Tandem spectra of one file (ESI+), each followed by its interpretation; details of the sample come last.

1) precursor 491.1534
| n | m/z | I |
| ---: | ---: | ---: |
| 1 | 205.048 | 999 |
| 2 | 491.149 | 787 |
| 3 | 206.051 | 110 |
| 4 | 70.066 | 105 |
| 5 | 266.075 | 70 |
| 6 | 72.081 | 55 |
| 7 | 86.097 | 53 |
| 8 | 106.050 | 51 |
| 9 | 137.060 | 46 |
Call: Fragments with one fitting formula: 106.050 C3H8NO3+, 86.097 C5H12N+, 72.081 C4H10N+, 70.066 C4H8N+. It comes off at 7.4 min.

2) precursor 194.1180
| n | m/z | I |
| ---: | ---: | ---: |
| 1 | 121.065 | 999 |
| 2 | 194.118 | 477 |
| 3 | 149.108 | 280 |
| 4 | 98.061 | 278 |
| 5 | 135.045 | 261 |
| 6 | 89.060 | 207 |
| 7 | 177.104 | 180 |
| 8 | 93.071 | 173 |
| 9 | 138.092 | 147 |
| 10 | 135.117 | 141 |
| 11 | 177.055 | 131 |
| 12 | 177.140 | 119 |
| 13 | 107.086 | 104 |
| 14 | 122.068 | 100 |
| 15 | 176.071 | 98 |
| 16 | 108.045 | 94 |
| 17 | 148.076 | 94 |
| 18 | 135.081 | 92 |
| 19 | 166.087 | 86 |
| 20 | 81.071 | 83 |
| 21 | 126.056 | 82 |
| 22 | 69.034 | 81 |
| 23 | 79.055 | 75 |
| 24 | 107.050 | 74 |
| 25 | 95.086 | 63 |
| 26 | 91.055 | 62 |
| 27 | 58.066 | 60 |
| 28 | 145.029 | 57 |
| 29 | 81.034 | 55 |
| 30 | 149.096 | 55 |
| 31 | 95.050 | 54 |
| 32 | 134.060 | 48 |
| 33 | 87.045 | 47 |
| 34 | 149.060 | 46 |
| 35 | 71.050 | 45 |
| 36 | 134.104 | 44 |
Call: Tentatively N-[2-(4-hydroxyphenyl)ethyl]propanamide, CCC(=O)NCCc1ccc(O)cc1 or a related isomer (C11H15NO2, [M+H]+). It comes off at 7.4 min.
Annotated peaks: m/z 58.066 C3H8N+ loss of C8H8O2; m/z 69.034 C4H5O+ loss of C7H11NO; m/z 71.050 C4H7O+ loss of C7H9NO; m/z 79.055 C6H7+ loss of C5H9NO2; m/z 81.034 C5H5O+ loss of C6H11NO; m/z 81.071 C6H9+ loss of C5H7NO2; m/z 87.045 C4H7O2+ loss of C7H9N; m/z 91.055 C7H7+ loss of C4H9NO2; m/z 93.071 C7H9+ loss of C4H7NO2; m/z 95.050 C6H7O+ loss of C5H9NO; m/z 95.086 C7H11+ loss of C4H5NO2; m/z 98.061 C5H8NO+ loss of C6H8O; m/z 107.050 C7H7O+ loss of C4H9NO; m/z 107.086 C8H11+ loss of C3H5NO2; m/z 108.045 C6H6NO+ loss of C5H10O; m/z 121.065 C8H9O+ loss of C3H7NO; m/z 126.056 C6H8NO2+ loss of C5H8; m/z 134.060 C8H8NO+ loss of C3H8O; m/z 135.045 C8H7O2+ loss of C3H9N; m/z 135.081 C9H11O+ loss of C2H5NO; m/z 135.117 C10H15+ loss of CHNO2; m/z 138.092 C8H12NO+ loss of C3H4O; m/z 148.076 C9H10NO+ loss of C2H6O; m/z 149.060 C9H9O2+ loss of C2H7N; m/z 149.096 C10H13O+ loss of CH3NO; m/z 166.087 C9H12NO2+ loss of C2H4; m/z 194.118 precursor
Possible structures for C11H15NO2 [M+H]+ (probability): N-[2-(4-hydroxyphenyl)ethyl]propanamide, CCC(=O)NCCc1ccc(O)cc1 (0.30); other (0.70)

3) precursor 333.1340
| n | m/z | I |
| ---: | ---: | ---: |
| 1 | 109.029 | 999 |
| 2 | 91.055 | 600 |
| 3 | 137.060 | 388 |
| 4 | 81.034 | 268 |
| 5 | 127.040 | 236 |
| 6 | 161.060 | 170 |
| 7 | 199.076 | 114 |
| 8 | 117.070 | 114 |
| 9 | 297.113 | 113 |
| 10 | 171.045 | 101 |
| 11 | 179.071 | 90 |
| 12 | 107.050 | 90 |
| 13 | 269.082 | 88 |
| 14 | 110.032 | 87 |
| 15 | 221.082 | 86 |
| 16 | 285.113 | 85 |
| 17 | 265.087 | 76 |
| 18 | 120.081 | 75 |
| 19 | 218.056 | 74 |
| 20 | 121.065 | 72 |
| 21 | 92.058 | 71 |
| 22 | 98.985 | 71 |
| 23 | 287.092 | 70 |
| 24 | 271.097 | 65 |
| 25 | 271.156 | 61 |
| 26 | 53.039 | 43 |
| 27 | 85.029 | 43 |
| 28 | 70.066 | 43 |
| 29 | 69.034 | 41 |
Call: C18H21O6+; most likely C18H20O6 as [M+H]+. No structure assigned. It comes off at 7.4 min.
Annotated peaks: m/z 53.039 C4H5+; m/z 69.034 C4H5O+; m/z 81.034 C5H5O+; m/z 85.029 C4H5O2+; m/z 91.055 C7H7+; m/z 107.050 C7H7O+; m/z 109.029 C6H5O2+; m/z 117.070 C9H9+; m/z 121.065 C8H9O+; m/z 127.040 C6H7O3+; m/z 137.060 C8H9O2+ loss of C10H12O4; m/z 161.060 C10H9O2+ loss of C8H12O4; m/z 171.045 C11H7O2+ loss of C7H14O4; m/z 179.071 C10H11O3+ loss of C8H10O3; m/z 199.076 C13H11O2+ loss of C5H10O4; m/z 221.082 C12H13O4+ loss of C6H8O2; m/z 265.087 C17H13O3+ loss of CH8O3; m/z 269.082 C16H13O4+ loss of C2H8O2; m/z 271.097 C16H15O4+ loss of C2H6O2; m/z 285.113 C17H17O4+ loss of CH4O2; m/z 297.113 C18H17O4+ loss of 2 H2O

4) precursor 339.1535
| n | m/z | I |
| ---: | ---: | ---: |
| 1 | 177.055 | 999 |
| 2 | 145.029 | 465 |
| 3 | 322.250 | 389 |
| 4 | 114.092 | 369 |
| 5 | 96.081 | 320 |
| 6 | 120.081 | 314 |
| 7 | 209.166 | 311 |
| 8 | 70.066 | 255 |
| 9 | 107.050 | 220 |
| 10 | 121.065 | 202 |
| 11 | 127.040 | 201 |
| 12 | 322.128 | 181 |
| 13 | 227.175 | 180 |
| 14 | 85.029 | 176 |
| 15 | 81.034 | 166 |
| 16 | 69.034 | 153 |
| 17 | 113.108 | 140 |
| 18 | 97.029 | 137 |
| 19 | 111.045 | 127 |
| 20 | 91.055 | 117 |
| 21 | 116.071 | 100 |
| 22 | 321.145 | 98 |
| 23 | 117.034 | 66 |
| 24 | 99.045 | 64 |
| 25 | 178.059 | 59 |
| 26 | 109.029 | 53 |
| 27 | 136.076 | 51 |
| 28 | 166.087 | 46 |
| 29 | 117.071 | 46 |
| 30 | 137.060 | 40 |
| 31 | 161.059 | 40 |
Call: C14H24N2NaO6+; most likely C14H24N2O6 as [M+Na]+. No structure assigned. Class: Carboxylic acids and derivatives. This scan alone may not settle the call. It comes off at 7.5 min.
Annotated peaks: m/z 69.034 C4H5O+; m/z 70.066 C4H8N+; m/z 81.034 C5H5O+; m/z 85.029 C4H5O2+; m/z 91.055 C7H7+; m/z 96.081 C6H10N+; m/z 97.029 C5H5O2+; m/z 99.045 C5H7O2+; m/z 107.050 C7H7O+; m/z 109.029 C6H5O2+; m/z 111.045 C6H7O2+; m/z 113.108 C6H13N2+; m/z 114.092 C6H12NO+; m/z 116.071 C5H10NO2+; m/z 117.034 C8H5O+; m/z 117.071 C9H9+; m/z 120.081 C8H10N+; m/z 121.065 C8H9O+; m/z 127.040 C6H7O3+; m/z 136.076 C8H10NO+; m/z 137.060 C8H9O2+; m/z 145.029 C9H5O2+ loss of C5H19N2NaO4; m/z 166.087 C9H12NO2+ loss of C5H12NNaO4; m/z 177.055 C10H9O3+ loss of C4H15N2NaO3; m/z 209.166 C12H21N2O+ loss of C2H3NaO5; m/z 321.145 C14H22N2NaO5+ loss of H2O; m/z 322.128 C14H21NNaO6+ loss of NH3

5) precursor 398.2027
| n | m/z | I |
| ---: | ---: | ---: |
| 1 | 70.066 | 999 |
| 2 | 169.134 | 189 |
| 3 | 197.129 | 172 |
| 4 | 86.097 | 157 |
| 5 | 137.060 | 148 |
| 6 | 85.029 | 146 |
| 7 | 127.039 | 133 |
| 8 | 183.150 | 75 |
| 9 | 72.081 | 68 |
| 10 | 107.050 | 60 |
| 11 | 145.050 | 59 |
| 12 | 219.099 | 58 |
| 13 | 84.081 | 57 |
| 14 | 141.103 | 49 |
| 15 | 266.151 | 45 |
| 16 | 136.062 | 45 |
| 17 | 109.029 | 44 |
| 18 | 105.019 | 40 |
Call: Fragments with one fitting formula: 169.134 C9H17N2O+, 127.039 C6H7O3+, 107.050 C7H7O+, 86.097 C5H12N+, 85.029 C4H5O2+, 84.081 C5H10N+, 72.081 C4H10N+, 70.066 C4H8N+. It comes off at 7.8 min.

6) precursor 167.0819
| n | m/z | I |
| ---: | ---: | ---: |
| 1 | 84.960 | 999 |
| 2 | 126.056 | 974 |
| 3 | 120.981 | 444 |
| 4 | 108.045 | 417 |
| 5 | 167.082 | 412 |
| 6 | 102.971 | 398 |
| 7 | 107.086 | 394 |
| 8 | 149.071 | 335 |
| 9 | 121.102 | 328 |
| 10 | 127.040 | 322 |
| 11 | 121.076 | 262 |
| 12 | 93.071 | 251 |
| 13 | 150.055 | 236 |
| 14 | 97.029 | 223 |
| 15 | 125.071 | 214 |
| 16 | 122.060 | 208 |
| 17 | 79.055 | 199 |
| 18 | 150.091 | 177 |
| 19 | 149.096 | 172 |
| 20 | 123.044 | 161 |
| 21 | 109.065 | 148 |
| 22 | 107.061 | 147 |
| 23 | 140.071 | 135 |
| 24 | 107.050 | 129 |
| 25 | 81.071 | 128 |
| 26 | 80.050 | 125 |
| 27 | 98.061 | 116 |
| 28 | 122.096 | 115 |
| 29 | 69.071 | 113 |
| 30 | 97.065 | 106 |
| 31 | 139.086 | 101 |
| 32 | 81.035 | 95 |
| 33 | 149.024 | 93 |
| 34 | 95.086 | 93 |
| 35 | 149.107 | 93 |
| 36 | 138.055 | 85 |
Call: Ion formula C8H11N2O2+; adduct and structure open. It comes off at 7.9 min.
Annotated peaks: m/z 69.071 C5H9+ loss of C3H2N2O2; m/z 79.055 C6H7+ loss of C2H4N2O2; m/z 80.050 C5H6N+ loss of C3H5NO2; m/z 81.035 C5H5O+ loss of C3H6N2O; m/z 81.071 C6H9+ loss of C2H2N2O2; m/z 93.071 C7H9+ loss of CH2N2O2; m/z 95.086 C7H11+ loss of CN2O2; m/z 97.029 C5H5O2+ loss of C3H6N2; m/z 97.065 C6H9O+ loss of C2H2N2O; m/z 98.061 C5H8NO+ loss of C3H3NO; m/z 107.050 C7H7O+ loss of CH4N2O; m/z 107.061 C6H7N2+ loss of C2H4O2; m/z 108.045 C6H6NO+ loss of C2H5NO; m/z 109.065 C7H9O+ loss of CH2N2O; m/z 121.076 C7H9N2+ loss of CH2O2; m/z 122.060 C7H8NO+ loss of CH3NO; m/z 123.044 C7H7O2+ loss of CH4N2; m/z 125.071 C6H9N2O+ loss of C2H2O; m/z 126.056 C6H8NO2+ loss of C2H3N; m/z 138.055 C7H8NO2+ loss of CH3N; m/z 140.071 C7H10NO2+ loss of HCN; m/z 149.071 C8H9N2O+ loss of H2O; m/z 150.055 C8H8NO2+ loss of NH3; m/z 167.082 precursor

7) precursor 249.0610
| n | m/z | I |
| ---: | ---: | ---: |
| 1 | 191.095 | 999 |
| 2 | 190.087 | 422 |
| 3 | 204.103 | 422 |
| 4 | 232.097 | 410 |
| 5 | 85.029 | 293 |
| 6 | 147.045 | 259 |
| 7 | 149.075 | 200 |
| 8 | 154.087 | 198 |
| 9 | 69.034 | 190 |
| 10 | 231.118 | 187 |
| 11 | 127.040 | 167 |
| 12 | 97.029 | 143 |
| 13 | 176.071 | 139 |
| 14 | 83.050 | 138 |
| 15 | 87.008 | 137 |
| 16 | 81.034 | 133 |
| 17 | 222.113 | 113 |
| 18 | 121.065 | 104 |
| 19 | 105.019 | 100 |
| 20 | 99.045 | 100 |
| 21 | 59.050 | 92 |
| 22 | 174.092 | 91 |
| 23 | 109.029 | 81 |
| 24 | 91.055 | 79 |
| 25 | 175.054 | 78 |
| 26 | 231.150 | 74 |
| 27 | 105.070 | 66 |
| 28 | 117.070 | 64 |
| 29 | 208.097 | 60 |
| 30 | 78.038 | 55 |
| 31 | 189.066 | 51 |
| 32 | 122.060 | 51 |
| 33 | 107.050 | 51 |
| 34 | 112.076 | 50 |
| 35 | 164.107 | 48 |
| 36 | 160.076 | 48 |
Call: Tentative composition C9H13O8+. Much of the strong signal is not assigned to this ion. It comes off at 8.0 min.

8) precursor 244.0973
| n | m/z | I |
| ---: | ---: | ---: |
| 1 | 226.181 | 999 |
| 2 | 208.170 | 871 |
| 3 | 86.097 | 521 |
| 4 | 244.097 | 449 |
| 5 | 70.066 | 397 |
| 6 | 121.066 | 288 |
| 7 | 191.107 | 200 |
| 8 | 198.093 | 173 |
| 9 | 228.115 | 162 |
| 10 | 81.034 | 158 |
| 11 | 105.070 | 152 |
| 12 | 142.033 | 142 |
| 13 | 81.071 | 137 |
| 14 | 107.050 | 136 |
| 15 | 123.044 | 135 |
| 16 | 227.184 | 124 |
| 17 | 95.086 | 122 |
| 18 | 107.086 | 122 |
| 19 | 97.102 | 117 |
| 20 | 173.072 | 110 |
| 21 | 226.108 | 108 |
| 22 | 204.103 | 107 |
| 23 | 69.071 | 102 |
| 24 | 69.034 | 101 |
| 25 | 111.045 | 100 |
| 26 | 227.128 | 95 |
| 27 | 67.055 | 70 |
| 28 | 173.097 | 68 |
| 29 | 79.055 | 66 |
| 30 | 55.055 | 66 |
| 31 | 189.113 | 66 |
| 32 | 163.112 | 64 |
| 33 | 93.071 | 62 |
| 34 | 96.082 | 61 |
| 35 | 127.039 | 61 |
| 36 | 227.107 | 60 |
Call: Losses from the precursor: CH2O2 to 198.093. Fragments with one fitting formula: 123.044 C7H7O2+, 121.066 C8H9O+, 111.045 C6H7O2+, 107.086 C8H11+, 107.050 C7H7O+, 105.070 C8H9+, 97.102 C7H13+, 96.082 C6H10N+, 95.086 C7H11+, 93.071 C7H9+, 86.097 C5H12N+, 81.071 C6H9+, 81.034 C5H5O+, 79.055 C6H7+, 70.066 C4H8N+, 69.034 C4H5O+, 67.055 C5H7+. It comes off at 8.0 min.

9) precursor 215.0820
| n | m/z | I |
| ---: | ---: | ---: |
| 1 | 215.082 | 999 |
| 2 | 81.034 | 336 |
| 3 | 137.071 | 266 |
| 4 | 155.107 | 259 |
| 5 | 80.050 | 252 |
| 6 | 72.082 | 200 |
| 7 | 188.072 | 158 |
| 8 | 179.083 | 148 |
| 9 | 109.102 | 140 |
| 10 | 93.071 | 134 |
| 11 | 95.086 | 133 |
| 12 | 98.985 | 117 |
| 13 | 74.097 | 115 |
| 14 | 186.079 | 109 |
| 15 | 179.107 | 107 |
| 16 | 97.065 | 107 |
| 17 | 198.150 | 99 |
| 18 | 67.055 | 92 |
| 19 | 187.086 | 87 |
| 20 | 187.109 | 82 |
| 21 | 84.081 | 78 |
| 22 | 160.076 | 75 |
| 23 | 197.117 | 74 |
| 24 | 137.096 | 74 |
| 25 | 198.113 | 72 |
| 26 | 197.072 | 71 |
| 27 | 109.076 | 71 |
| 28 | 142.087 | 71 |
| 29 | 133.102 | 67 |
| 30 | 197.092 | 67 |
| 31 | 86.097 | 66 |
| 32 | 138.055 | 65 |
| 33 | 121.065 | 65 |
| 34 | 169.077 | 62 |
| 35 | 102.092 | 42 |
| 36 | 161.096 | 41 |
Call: C12H11N2O2+; most likely C12H10N2O2 as [M+H]+. No structure assigned. It comes off at 8.0 min.

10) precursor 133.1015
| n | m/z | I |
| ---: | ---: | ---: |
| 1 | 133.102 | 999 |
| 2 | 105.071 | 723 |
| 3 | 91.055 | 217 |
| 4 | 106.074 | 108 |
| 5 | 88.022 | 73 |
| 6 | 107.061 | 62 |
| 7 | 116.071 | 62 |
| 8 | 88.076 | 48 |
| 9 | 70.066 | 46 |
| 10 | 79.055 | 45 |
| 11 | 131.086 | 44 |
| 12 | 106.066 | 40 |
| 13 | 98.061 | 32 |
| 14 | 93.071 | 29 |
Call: Ion formula C10H13+; adduct and structure open. This scan alone may not settle the call. It comes off at 8.0 min.
Annotated peaks: m/z 79.055 C6H7+ loss of C4H6; m/z 91.055 C7H7+ loss of C3H6; m/z 93.071 C7H9+ loss of C3H4; m/z 105.071 C8H9+ loss of C2H4; m/z 133.102 precursor

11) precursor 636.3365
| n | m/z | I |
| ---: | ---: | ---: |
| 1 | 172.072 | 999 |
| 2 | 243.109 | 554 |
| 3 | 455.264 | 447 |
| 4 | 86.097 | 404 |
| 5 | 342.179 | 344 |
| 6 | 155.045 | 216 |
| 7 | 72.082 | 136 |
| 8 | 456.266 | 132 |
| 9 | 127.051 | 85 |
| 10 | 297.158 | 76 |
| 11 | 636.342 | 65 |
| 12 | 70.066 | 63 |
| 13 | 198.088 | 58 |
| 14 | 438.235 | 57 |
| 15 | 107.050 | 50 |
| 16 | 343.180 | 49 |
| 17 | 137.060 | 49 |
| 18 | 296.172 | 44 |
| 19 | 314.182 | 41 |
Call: Tentative composition C29H46N7O9+. It comes off at 8.1 min.
Annotated peaks: m/z 70.066 C4H8N+; m/z 72.082 C4H10N+; m/z 86.097 C5H12N+; m/z 107.050 C7H7O+; m/z 127.051 C5H7N2O2+; m/z 137.060 C8H9O2+; m/z 155.045 C6H7N2O3+; m/z 172.072 C6H10N3O3+; m/z 198.088 C8H12N3O3+; m/z 243.109 C8H19O8+; m/z 297.158 C13H21N4O4+; m/z 314.182 C12H28NO8+; m/z 342.179 C14H24N5O5+; m/z 455.264 C20H35N6O6+ loss of C9H11NO3; m/z 636.342 precursor

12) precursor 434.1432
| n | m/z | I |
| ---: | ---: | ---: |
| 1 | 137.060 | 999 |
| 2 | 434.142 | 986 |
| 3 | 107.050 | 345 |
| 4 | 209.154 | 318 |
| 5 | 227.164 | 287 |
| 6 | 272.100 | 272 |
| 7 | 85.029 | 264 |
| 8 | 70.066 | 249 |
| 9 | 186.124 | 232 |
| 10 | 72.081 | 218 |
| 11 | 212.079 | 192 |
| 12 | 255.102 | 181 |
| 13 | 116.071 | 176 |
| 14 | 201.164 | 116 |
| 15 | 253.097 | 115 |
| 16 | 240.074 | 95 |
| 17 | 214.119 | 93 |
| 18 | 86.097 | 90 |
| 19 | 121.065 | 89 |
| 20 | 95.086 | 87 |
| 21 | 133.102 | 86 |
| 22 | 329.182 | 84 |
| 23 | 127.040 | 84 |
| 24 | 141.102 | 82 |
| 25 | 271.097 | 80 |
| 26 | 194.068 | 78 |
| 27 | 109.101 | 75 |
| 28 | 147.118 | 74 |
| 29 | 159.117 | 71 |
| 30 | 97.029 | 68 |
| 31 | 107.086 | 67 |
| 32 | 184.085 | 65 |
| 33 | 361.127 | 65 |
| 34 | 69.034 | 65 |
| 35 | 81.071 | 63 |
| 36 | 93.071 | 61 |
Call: Fragments with one fitting formula: 159.117 C12H15+, 147.118 C11H15+, 133.102 C10H13+, 127.040 C6H7O3+, 121.065 C8H9O+, 116.071 C5H10NO2+, 109.101 C8H13+, 107.050 C7H7O+, 97.029 C5H5O2+, 95.086 C7H11+, 93.071 C7H9+, 86.097 C5H12N+, 85.029 C4H5O2+, 81.071 C6H9+, 72.081 C4H10N+, 70.066 C4H8N+, 69.034 C4H5O+. It comes off at 8.1 min.

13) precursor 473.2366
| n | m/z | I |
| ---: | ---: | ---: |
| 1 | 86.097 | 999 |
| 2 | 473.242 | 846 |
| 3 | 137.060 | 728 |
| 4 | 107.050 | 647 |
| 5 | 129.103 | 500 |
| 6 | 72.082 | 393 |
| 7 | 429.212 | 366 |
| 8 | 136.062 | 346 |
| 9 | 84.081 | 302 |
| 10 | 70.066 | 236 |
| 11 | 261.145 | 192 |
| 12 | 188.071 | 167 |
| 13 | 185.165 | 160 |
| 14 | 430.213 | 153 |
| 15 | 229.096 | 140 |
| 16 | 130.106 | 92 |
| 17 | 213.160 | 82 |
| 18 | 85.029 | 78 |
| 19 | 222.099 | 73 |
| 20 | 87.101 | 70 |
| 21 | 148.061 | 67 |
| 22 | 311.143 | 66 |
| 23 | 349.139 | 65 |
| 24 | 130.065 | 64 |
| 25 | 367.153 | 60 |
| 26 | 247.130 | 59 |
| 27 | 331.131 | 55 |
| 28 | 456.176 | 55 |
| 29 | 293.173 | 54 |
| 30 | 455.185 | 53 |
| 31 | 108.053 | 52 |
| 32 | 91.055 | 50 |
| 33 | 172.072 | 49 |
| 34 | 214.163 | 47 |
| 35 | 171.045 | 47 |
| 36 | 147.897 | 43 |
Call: Tentative composition C19H33N6O8+. This spectrum alone may not be enough to confirm it. It comes off at 8.2 min.
Annotated peaks: m/z 70.066 C4H8N+; m/z 72.082 C4H10N+; m/z 84.081 C5H10N+; m/z 85.029 C4H5O2+; m/z 86.097 C5H12N+; m/z 91.055 C7H7+; m/z 107.050 C7H7O+; m/z 129.103 C6H13N2O+; m/z 130.065 C9H8N+; m/z 136.062 C5H6N5+; m/z 137.060 C8H9O2+; m/z 148.061 C5H10NO4+; m/z 171.045 C11H7O2+; m/z 172.072 C6H10N3O3+; m/z 185.165 C10H21N2O+; m/z 188.071 C11H10NO2+; m/z 229.096 C10H15NO5+•; m/z 247.130 C10H19N2O5+; m/z 261.145 C11H21N2O5+; m/z 293.173 C13H21N6O2+ loss of C6H12O6; m/z 331.131 C17H19N2O5+ loss of C2H14N4O3; m/z 367.153 C17H23N2O7+ loss of C2H10N4O; m/z 429.212 C17H29N6O7+ loss of C2H4O; m/z 473.242 precursor

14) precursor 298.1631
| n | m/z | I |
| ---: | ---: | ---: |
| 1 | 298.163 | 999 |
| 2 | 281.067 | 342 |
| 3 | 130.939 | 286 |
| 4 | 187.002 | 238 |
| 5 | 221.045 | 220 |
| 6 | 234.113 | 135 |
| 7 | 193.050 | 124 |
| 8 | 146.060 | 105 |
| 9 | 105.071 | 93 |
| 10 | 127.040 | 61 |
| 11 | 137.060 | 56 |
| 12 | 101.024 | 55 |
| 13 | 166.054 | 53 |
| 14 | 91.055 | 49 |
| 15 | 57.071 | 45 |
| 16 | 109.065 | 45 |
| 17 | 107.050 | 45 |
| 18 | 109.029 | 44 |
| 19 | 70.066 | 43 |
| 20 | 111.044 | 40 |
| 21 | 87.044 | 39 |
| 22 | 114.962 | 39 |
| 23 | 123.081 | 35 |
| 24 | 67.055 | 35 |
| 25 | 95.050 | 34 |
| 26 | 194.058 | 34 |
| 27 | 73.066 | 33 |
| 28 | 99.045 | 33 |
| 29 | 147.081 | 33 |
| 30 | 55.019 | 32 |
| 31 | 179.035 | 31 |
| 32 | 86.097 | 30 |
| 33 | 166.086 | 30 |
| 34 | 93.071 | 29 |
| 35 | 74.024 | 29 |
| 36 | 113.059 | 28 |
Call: Ion formula C13H25NNaO5+; adduct and structure open. This ion alone may not settle the call. Much of the strong signal is not assigned to this ion. It comes off at 8.2 min.

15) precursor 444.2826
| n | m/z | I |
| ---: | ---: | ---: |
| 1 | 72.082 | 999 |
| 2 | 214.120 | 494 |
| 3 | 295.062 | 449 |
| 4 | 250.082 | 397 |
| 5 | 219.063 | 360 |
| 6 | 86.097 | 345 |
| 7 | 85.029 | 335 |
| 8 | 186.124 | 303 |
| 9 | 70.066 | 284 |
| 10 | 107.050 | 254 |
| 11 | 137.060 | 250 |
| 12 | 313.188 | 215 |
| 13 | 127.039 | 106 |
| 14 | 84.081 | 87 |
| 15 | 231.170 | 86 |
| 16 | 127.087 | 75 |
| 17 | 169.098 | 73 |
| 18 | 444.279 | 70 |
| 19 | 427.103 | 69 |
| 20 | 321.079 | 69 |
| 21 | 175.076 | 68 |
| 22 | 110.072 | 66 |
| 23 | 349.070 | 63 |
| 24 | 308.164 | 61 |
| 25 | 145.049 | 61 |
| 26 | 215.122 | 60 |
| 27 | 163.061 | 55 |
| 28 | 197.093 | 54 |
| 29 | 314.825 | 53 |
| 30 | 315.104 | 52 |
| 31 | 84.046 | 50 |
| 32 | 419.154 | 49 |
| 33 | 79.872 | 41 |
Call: Tentative composition C20H38N5O6+. It comes off at 8.5 min.
Annotated peaks: m/z 70.066 C4H8N+; m/z 72.082 C4H10N+; m/z 84.046 C4H6NO+; m/z 84.081 C5H10N+; m/z 85.029 C4H5O2+; m/z 86.097 C5H12N+; m/z 107.050 C7H7O+; m/z 110.072 C5H8N3+; m/z 127.039 C6H7O3+; m/z 127.087 C6H11N2O+; m/z 137.060 C8H9O2+; m/z 145.049 C6H9O4+; m/z 163.061 C6H11O5+; m/z 169.098 C8H13N2O2+; m/z 175.076 C11H11O2+; m/z 186.124 C8H16N3O2+; m/z 197.093 C9H13N2O3+; m/z 214.120 C9H16N3O3+; m/z 219.063 C7H11N2O6+

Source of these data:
Sample origin: Cyrtopodium glutiniferum
Mass spectrometer: Q Exactive Plus
Preparation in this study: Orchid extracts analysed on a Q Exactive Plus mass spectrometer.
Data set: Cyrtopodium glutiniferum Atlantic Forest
